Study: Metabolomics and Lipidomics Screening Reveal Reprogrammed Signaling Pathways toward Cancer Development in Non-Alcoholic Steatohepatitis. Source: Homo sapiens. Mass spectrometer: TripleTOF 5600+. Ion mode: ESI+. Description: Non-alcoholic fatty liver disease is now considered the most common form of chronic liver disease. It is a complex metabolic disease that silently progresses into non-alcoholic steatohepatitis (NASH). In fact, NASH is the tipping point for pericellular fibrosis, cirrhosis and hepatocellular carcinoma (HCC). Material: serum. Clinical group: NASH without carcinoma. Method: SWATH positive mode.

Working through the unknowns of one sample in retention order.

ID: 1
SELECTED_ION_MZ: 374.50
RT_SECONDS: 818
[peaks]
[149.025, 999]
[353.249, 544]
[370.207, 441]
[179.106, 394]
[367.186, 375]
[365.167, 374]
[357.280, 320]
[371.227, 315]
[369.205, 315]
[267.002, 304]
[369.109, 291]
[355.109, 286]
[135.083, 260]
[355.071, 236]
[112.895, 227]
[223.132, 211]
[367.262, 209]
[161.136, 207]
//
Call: Likely siloxane background ion. A better scan would help confirm this.

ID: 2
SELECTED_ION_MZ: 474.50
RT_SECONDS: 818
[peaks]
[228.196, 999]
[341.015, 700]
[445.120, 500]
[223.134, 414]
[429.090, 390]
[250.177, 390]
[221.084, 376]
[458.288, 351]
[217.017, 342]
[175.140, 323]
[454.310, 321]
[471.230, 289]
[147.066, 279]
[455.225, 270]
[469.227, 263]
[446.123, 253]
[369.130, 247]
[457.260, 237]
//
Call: Likely siloxane background ion. A better scan would help confirm this.

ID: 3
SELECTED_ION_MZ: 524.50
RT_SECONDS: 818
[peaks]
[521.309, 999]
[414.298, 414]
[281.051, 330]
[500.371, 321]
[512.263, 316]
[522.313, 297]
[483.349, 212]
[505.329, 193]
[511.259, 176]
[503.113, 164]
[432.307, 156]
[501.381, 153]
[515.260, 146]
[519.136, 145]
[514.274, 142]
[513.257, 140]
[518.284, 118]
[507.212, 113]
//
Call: Likely siloxane background ion. A better scan would help confirm this.

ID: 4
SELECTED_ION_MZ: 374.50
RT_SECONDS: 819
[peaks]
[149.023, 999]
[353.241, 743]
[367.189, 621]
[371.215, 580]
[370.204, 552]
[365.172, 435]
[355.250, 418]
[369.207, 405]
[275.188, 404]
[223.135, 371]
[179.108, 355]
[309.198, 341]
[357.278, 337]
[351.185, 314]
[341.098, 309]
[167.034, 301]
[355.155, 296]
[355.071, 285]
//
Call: Likely siloxane background ion. A better scan would help confirm this.

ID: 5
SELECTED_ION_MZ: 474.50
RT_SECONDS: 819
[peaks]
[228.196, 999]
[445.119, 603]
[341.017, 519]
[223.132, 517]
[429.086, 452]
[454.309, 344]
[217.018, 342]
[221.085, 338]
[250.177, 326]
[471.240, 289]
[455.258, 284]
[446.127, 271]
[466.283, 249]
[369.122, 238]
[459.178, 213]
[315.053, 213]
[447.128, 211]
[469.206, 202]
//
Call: Likely siloxane background ion. A better scan would help confirm this.

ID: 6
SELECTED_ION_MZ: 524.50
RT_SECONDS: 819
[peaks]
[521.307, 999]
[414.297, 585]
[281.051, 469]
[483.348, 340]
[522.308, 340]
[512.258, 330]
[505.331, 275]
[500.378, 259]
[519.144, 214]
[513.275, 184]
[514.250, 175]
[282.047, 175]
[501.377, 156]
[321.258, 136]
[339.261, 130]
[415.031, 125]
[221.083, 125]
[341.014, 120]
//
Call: Likely siloxane background ion. A better scan would help confirm this.

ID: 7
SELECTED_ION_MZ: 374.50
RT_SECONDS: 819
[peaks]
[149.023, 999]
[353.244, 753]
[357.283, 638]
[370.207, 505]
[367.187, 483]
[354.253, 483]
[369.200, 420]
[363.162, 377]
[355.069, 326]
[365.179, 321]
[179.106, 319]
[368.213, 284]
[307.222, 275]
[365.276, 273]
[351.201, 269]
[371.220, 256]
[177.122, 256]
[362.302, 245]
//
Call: Likely siloxane background ion. A better scan would help confirm this.

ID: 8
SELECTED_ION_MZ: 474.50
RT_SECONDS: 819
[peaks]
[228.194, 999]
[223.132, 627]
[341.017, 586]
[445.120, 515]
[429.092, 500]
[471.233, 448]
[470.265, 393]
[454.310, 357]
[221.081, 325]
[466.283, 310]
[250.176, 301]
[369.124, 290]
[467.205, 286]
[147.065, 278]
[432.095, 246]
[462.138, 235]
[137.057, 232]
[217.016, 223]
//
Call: Likely siloxane background ion. A better scan would help confirm this.

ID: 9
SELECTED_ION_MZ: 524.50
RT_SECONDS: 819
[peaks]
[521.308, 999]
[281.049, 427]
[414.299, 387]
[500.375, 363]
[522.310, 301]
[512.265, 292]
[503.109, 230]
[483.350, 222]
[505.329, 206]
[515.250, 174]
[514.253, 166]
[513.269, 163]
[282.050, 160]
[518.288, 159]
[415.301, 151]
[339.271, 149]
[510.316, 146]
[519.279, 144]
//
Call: Likely siloxane background ion. A better scan would help confirm this.

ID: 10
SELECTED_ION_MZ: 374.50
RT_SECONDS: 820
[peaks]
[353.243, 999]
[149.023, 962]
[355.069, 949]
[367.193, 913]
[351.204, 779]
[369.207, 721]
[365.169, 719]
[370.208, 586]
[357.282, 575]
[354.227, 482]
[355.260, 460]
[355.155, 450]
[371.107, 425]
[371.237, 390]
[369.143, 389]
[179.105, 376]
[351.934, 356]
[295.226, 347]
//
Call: Likely siloxane background ion. A better scan would help confirm this.

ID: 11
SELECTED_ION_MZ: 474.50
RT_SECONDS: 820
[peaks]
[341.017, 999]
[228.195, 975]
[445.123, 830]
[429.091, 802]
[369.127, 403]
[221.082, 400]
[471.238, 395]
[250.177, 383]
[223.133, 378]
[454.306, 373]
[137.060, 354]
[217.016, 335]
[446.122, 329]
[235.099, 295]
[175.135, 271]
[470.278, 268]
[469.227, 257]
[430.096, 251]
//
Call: Likely siloxane background ion. A better scan would help confirm this.

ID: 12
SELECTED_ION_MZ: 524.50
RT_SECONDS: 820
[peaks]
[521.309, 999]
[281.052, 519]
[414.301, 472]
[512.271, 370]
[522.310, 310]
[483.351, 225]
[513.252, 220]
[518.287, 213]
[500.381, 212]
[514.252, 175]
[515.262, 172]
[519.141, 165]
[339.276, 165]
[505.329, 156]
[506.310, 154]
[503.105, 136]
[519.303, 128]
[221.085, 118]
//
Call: Likely siloxane background ion. A better scan would help confirm this.

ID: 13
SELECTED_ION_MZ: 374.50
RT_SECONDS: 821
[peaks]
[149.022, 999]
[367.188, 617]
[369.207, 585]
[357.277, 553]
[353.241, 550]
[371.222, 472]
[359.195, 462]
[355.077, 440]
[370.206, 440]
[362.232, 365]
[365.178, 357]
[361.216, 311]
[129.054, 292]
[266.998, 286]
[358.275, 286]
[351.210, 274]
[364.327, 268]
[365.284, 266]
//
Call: Likely siloxane background ion. A better scan would help confirm this.

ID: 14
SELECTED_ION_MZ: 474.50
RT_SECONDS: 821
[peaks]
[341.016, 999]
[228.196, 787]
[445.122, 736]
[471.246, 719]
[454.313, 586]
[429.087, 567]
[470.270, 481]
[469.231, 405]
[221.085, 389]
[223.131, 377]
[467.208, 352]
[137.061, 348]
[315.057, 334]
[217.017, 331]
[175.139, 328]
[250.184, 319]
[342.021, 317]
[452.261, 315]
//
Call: Likely siloxane background ion. A better scan would help confirm this.

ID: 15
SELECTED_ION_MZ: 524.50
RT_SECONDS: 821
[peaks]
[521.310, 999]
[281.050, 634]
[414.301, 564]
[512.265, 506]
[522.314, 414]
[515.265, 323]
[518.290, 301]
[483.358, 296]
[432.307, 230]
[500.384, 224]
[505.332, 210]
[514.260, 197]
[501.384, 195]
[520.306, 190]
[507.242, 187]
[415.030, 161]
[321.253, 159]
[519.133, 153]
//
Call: Likely siloxane background ion. A better scan would help confirm this.

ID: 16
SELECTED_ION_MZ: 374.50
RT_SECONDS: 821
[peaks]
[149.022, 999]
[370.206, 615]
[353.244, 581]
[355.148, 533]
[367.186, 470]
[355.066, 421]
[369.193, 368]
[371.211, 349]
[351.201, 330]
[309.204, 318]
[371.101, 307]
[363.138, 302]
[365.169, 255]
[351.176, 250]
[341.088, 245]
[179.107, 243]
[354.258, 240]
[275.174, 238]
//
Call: Likely siloxane background ion. A better scan would help confirm this.

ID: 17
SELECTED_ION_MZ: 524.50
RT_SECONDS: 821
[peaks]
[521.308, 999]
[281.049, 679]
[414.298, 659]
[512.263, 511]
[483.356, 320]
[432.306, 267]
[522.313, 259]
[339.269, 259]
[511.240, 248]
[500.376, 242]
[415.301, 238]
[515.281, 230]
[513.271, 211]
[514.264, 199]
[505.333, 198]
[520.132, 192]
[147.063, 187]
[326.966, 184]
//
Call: Likely siloxane background ion. A better scan would help confirm this.

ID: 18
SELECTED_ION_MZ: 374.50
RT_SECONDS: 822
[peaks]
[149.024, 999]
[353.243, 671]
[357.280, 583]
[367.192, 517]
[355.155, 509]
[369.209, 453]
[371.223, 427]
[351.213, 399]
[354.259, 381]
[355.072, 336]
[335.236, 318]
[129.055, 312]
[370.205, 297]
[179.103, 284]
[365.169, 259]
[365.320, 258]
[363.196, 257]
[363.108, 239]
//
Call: Likely siloxane background ion. A better scan would help confirm this.

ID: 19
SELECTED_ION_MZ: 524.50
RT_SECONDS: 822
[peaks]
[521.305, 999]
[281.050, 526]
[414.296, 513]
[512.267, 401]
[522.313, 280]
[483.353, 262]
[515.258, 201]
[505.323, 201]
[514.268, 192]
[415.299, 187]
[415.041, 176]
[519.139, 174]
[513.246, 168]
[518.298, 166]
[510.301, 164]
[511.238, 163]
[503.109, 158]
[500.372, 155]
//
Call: Likely siloxane background ion. A better scan would help confirm this.

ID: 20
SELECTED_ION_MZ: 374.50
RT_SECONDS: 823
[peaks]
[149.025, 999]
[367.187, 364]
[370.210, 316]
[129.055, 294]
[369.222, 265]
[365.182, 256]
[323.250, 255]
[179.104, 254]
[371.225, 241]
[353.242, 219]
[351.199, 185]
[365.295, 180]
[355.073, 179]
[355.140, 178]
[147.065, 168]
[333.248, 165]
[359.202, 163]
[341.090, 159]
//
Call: Likely siloxane background ion. A better scan would help confirm this.

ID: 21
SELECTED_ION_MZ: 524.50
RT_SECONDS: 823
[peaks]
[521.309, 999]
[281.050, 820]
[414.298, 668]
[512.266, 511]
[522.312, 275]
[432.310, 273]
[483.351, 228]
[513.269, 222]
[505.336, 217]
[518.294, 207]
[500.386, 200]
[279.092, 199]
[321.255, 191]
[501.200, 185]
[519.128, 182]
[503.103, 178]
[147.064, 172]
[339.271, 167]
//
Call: Likely siloxane background ion. A better scan would help confirm this.

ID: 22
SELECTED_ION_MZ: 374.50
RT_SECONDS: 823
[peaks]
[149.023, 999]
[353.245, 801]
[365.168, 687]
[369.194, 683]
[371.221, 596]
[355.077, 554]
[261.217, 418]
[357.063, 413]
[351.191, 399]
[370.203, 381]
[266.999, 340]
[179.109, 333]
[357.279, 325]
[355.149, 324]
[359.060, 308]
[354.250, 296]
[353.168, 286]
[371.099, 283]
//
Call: Likely siloxane background ion. A better scan would help confirm this.

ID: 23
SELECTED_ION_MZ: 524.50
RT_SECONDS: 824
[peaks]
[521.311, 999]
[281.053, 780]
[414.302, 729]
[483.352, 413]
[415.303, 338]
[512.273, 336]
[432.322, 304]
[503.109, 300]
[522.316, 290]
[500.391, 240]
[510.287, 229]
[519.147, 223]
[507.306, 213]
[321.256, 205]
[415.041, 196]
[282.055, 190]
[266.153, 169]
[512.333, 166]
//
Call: Likely siloxane background ion. A better scan would help confirm this.

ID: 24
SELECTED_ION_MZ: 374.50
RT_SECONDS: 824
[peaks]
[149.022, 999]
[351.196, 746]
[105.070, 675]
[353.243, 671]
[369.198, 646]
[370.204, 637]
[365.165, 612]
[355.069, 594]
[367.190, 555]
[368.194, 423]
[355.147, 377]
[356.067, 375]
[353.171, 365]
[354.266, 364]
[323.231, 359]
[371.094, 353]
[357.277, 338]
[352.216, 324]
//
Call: Likely siloxane background ion. A better scan would help confirm this.

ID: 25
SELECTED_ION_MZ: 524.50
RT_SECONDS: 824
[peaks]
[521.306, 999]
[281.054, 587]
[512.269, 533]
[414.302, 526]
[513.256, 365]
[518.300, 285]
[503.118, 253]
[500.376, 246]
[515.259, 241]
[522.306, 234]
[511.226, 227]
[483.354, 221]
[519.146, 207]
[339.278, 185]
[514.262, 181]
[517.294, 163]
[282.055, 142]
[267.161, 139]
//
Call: Likely siloxane background ion. A better scan would help confirm this.
